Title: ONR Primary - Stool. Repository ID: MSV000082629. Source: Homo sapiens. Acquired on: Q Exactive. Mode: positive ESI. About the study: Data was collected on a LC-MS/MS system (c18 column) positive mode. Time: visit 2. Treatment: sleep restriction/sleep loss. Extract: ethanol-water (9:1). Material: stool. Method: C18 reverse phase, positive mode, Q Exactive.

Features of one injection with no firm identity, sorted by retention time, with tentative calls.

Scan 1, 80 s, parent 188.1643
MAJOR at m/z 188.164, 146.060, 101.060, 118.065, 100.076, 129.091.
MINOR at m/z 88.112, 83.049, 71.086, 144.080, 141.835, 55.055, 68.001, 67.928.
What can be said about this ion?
Likely formula C10H21NO2 ([M+H]+, ion C10H22NO2+).
Annotated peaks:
m/z 55.055 C4H7+
m/z 71.086 C5H11+
m/z 83.049 C5H7O+
m/z 88.112 C5H14N+
m/z 100.076 C5H10NO+ loss of C5H12O
m/z 101.060 C5H9O2+ loss of C5H13N
m/z 129.091 C7H13O2+ loss of C3H9N
m/z 188.164 C10H22NO2+ (precursor)

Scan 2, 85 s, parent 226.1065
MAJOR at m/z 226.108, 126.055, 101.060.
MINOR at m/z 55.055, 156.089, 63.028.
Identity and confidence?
Best ion formula, uncertain: C11H16NO4+.
Ranked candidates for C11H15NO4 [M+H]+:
0.12 Cc1c(O)c(=O)ccn1C1CCC(CO)O1
0.88 something else
Annotated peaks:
m/z 55.055 C4H7+
m/z 101.060 C5H9O2+
m/z 126.055 C6H8NO2+
m/z 226.108 C11H16NO4+ (precursor)

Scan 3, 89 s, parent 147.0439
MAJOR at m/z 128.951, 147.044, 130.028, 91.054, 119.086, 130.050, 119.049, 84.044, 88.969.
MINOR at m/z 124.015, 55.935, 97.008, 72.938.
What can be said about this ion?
The ion is C9H7O2+. Much of the strong signal is not assigned to this ion.

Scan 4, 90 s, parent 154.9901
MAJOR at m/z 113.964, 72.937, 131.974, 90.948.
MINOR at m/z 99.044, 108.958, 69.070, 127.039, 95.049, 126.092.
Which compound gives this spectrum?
Reads as inorganic or metal-containing ion.

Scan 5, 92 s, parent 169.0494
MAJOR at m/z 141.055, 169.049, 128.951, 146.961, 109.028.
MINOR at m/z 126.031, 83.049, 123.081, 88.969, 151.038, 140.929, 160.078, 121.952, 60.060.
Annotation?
Tentatively 2,6-Dimethoxyquinone, COC1=CC(=O)C=C(OC)C1=O or a related isomer (C8H8O4, [M+H]+).
Ranked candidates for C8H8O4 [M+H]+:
0.33 2,6-Dimethoxyquinone, COC1=CC(=O)C=C(OC)C1=O
0.06 3-methoxy-6-methylcyclohex-5-ene-1,2,4-trione, COC1C(=O)C=C(C)C(=O)C1=O
0.04 (4-methoxy-6-oxocyclohexa-1,3-dien-1-yl) formate, COC1=CC=C(OC=O)C(=O)C1
0.57 something else
Annotated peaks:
m/z 83.049 C5H7O+ loss of C3H2O3
m/z 109.028 C6H5O2+ loss of C2H4O2
m/z 126.031 C6H6O3+•
m/z 141.055 C7H9O3+ loss of CO
m/z 151.038 C8H7O3+ loss of H2O
m/z 169.049 C8H9O4+ (precursor)

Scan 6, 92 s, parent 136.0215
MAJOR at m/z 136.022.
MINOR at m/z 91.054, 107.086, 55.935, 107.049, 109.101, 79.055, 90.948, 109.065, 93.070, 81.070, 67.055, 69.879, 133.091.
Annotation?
No confident match or formula.

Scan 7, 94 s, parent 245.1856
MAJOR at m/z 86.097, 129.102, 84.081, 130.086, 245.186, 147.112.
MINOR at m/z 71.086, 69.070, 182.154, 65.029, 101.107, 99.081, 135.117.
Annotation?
Tentatively Leucylleucine, CC(C)CC(N)C(=O)NC(CC(C)C)C(=O)O or a related isomer (C12H24N2O3, [M+H]+).
Ranked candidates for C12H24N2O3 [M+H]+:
0.12 Leucylleucine, CC(C)CC(N)C(=O)NC(CC(C)C)C(=O)O
0.06 Isoleucylisoleucine, CCC(C)C(N)C(=O)NC(C(=O)O)C(C)CC
0.06 H-Leu-Ile-OH, CCC(C)C(NC(=O)C(N)CC(C)C)C(=O)O
0.03 H-Ile-Leu-OH, CCC(C)C(N)C(=O)NC(CC(C)C)C(=O)O
0.73 something else
Annotated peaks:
m/z 69.070 C5H9+
m/z 71.086 C5H11+
m/z 84.081 C5H10N+
m/z 86.097 C5H12N+
m/z 129.102 C6H13N2O+
m/z 130.086 C6H12NO2+
m/z 147.112 C6H15N2O2+ loss of C6H10O
m/z 245.186 C12H25N2O3+ (precursor)

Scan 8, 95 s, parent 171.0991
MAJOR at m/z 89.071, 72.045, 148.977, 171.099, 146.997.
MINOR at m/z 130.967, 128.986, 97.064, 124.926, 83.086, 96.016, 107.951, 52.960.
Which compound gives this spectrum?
Unassigned.
